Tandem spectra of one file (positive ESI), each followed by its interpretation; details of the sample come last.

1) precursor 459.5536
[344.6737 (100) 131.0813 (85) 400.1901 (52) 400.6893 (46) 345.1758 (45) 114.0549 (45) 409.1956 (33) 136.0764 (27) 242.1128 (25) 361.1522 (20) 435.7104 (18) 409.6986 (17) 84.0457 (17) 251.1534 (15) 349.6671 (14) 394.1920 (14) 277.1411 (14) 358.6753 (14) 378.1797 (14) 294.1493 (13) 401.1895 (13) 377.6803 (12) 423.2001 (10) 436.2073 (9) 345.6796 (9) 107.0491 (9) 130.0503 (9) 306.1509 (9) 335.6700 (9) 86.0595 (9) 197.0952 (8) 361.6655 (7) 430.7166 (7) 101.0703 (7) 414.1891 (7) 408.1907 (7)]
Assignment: Fragments with one fitting formula: 136.0764 C8H10NO+, 131.0813 C5H11N2O2+, 130.0503 C5H8NO3+, 114.0549 C5H8NO2+, 107.0491 C7H7O+, 101.0703 C4H9N2O+, 86.0595 C4H8NO+. Often a marker: 136.0764 (tyrosine immonium); isomers are possible. Eluted at 1.4 min.

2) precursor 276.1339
[188.0707 (100)[C11H10NO2+ (loss of C3H8N2O)] 146.0599 (65)[C9H8NO+] 159.0920 (29)[C10H11N2+] 144.0787 (18) 170.0600 (16)[C11H8NO+] 165.9705 (10) 118.0647 (10)[C8H8N+] 132.0825 (9) 189.0724 (9) 228.9776 (7) 201.1012 (7)[C12H13N2O+ (loss of C2H5NO2)] 130.0647 (6)[C9H8N+] 147.0611 (6) 129.1009 (5) 183.0927 (5) 142.0649 (4)[C10H8N+] 210.9685 (4) 224.9465 (4) 171.0927 (4) 143.0715 (4) 229.0965 (4) 160.0777 (4) 205.1021 (3) 118.9427 (3)]
Assignment: [M+H]+ of C14H17N3O3; probably Alanyl-tryptophan, CC(N)C(=O)NC(Cc1c[nH]c2ccccc12)C(=O)O or a near isomer. Likely class: Carboxylic acids and derivatives. Estimated probability 0.71. Eluted at 2.0 min.
Chance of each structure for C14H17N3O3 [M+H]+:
- Alanyl-tryptophan, CC(N)C(=O)NC(Cc1c[nH]c2ccccc12)C(=O)O: 0.71
- something else: 0.29

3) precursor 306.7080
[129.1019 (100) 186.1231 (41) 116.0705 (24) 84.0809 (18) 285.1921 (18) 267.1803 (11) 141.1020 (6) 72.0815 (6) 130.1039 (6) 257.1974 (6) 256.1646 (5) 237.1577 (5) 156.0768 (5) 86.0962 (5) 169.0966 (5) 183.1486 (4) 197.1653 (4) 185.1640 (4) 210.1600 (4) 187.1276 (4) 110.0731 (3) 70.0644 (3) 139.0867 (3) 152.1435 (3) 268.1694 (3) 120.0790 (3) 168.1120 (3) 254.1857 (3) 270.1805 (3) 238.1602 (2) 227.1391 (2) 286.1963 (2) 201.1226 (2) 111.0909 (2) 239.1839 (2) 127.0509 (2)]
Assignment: Fragments with one fitting formula: 84.0809 C5H10N+, 72.0815 C4H10N+. Often a marker: 84.0809 (lysine or pipecolate immonium); isomers are possible. Eluted at 3.2 min.

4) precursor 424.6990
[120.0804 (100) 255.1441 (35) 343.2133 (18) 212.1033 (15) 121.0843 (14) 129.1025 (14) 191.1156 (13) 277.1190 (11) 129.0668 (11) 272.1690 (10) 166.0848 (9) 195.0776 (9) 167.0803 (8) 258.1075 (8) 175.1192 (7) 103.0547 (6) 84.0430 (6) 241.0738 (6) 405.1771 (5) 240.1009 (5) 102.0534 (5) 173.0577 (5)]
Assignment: Fragments with one fitting formula: 129.1025 C6H13N2O+, 120.0804 C8H10N+, 103.0547 C8H7+. Often a marker: 120.0804 (phenylalanine immonium); isomers are possible. Eluted at 1.5 min.

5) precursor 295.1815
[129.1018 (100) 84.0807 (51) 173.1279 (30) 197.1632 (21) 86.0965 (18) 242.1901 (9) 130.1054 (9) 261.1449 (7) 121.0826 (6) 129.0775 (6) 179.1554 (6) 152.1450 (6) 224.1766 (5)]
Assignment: Fragments with one fitting formula: 86.0965 C5H12N+, 84.0807 C5H10N+. Often a marker: 86.0965 (leucine or isoleucine immonium), 84.0807 (lysine or pipecolate immonium); isomers are possible. Eluted at 2.8 min.

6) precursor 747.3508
[344.1446 (100) 415.1837 (46) 747.3544 (26)[C30H51N8O14+ precursor] 457.2280 (20) 229.1176 (18)[C10H17N2O4+] 291.1301 (15) 429.2391 (15) 220.0941 (13)[C8H10N7O+] 528.2631 (12) 185.1271 (11) 416.1859 (10) 345.1502 (10) 484.2102 (9) 201.1201 (9) 86.0969 (8)[C5H12N+] 500.2706 (8) 273.1187 (8) 316.1495 (8) 133.0560 (7) 203.0683 (6) 387.1890 (6) 272.1639 (6)[C17H22NO2+] 300.1523 (6) 298.1366 (5) 529.2733 (5) 615.3032 (5) 371.1630 (5) 231.0595 (4) 570.2964 (4) 413.2461 (4) 411.2260 (4)[C24H31N2O4+]]
Assignment: Tentative composition C30H51N8O14+. Estimated probability 0.69. Eluted at 2.7 min.

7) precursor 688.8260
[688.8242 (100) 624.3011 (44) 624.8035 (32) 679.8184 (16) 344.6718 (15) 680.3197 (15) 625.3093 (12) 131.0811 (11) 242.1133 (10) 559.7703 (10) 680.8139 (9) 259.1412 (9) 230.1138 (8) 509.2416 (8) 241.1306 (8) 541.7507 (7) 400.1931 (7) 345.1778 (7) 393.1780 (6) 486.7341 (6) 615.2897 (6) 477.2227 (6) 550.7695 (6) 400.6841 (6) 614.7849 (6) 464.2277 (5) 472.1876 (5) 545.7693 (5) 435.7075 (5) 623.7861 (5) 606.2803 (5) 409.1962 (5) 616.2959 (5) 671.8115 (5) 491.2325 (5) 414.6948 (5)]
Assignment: Fragments with one fitting formula: 131.0811 C5H11N2O2+. Eluted at 1.4 min.

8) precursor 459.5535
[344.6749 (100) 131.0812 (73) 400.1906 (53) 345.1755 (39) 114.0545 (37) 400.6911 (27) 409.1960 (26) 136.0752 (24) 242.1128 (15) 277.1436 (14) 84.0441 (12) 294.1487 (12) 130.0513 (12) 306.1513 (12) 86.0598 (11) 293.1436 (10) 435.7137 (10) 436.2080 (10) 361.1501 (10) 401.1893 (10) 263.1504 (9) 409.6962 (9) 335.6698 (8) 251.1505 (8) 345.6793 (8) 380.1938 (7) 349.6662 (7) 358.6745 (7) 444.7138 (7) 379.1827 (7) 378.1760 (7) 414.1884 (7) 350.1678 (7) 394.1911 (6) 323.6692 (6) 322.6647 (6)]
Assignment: Fragments with one fitting formula: 131.0812 C5H11N2O2+, 114.0545 C5H8NO2+, 86.0598 C4H8NO+, 84.0441 C4H6NO+. Eluted at 1.4 min.

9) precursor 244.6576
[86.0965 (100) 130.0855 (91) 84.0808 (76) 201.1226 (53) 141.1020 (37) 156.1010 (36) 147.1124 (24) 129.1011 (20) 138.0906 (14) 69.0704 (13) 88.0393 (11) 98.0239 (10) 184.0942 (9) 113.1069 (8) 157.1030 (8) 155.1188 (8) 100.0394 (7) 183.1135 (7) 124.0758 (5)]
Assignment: No annotation. Eluted at 1.7 min.

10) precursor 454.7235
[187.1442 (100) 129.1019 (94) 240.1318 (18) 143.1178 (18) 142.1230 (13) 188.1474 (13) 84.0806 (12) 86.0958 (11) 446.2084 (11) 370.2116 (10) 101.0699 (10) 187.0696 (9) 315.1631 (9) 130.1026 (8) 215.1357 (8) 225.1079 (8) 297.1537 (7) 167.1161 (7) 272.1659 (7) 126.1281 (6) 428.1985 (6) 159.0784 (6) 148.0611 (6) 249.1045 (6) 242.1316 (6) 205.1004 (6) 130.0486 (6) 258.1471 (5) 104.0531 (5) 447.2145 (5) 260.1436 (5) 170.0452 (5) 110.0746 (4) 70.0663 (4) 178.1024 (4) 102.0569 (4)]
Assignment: Fragments with one fitting formula: 143.1178 C7H15N2O+, 142.1230 C8H16NO+, 126.1281 C8H16N+, 101.0699 C4H9N2O+, 86.0958 C5H12N+, 84.0806 C5H10N+. Eluted at 2.9 min.

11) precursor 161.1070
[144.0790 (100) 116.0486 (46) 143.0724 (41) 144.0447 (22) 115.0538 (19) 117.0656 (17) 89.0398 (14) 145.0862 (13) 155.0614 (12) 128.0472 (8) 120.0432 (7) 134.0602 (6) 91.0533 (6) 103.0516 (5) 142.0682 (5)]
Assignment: [M+H]+ of C10H12N2, probably Tryptamine, NCCc1c[nH]c2ccccc12. Eluted at 1.3 min.

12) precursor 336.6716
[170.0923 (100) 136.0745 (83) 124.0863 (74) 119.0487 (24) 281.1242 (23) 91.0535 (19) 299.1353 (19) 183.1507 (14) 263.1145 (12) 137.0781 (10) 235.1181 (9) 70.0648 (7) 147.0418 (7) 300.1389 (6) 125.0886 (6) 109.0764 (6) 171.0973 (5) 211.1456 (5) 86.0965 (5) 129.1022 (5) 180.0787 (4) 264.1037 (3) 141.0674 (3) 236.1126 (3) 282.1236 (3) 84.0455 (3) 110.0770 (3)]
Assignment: Fragments with one fitting formula: 124.0863 C6H10N3+, 109.0764 C6H9N2+, 91.0535 C7H7+, 70.0648 C4H8N+. Often a marker: 91.0535 (benzyl or tropylium); isomers are possible. Eluted at 2.2 min.

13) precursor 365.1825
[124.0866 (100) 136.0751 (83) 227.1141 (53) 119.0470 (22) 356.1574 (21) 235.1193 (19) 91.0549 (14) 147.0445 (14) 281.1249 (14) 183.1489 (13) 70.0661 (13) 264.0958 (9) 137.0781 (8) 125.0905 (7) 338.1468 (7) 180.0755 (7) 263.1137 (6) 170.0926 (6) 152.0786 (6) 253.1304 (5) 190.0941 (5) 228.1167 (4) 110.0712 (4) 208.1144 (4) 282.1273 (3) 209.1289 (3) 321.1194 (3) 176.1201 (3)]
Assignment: Fragments with one fitting formula: 124.0866 C6H10N3+, 91.0549 C7H7+. Eluted at 2.3 min.

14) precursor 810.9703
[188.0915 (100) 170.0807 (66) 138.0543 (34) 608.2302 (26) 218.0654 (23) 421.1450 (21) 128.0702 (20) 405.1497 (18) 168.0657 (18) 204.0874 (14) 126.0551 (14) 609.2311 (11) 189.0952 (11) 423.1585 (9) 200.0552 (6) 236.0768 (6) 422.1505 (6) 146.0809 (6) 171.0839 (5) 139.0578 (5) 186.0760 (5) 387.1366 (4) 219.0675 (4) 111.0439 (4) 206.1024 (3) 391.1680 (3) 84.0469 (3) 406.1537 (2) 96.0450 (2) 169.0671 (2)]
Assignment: Fragments with one fitting formula: 168.0657 C8H10NO3+, 146.0809 C6H12NO3+, 126.0551 C6H8NO2+. Eluted at 2.8 min.

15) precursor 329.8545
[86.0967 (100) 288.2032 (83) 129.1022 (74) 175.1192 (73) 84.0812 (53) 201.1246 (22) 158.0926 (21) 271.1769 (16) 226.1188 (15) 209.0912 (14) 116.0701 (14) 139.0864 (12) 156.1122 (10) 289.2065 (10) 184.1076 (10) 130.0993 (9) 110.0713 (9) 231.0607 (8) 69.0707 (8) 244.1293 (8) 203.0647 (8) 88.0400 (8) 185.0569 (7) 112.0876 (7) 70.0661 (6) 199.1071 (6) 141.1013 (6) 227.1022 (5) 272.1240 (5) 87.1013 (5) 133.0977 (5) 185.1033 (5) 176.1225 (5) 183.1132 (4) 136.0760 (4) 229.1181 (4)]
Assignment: Fragments with one fitting formula: 129.1022 C6H13N2O+, 116.0701 C5H10NO2+, 88.0400 C3H6NO2+, 86.0967 C5H12N+, 84.0812 C5H10N+, 69.0707 C5H9+. Often a marker: 86.0967 (leucine or isoleucine immonium), 84.0812 (lysine or pipecolate immonium); isomers are possible. Eluted at 3.0 min.

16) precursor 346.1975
[132.1016 (100)[C6H14NO2+] 187.1075 (84)[C8H15N2O3+] 201.1233 (78)[C9H17N2O3+] 247.1282 (73)[C10H19N2O5+ (loss of C5H9NO)] 86.0961 (62)[C5H12N+] 72.0813 (55)[C4H10N+] 169.0958 (39) 212.0894 (34) 141.1016 (32)[C7H13N2O+] 166.0848 (30) 215.1021 (27)[C9H15N2O4+] 143.1182 (26)[C7H15N2O+] 229.1171 (21)[C10H17N2O4+] 129.1022 (18)[C6H13N2O+] 202.1252 (16) 183.1133 (14)[C9H15N2O2+] 84.0802 (13)[C5H10N+] 110.0246 (13) 133.1063 (11) 173.0002 (9) 120.0781 (9) 88.0399 (8)[C3H6NO2+] 110.0697 (8) 188.1114 (8) 156.1010 (7)[C8H14NO2+] 70.0631 (7) 195.1156 (7) 84.0452 (7)[C4H6NO+] 142.0843 (7) 73.0891 (6) 167.0885 (6) 184.0940 (6) 130.0533 (5)]
Assignment: Ion C15H28N3O6+, likely [M+H]+ of C15H27N3O6; structure open. Estimated probability 0.99. Eluted at 3.0 min.
Chance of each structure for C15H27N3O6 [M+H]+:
- Val-Asp-Leu, CC(C)CC(NC(=O)C(CC(=O)O)NC(=O)C(N)C(C)C)C(=O)O: 0.11
- something else: 0.89

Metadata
Source given for the study: food metagenome
Mass spectrometer: maXis
Run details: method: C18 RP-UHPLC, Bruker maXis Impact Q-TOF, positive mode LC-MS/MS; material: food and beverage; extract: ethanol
Title: Global Foodomics dataset 3500
Tags: food
MassIVE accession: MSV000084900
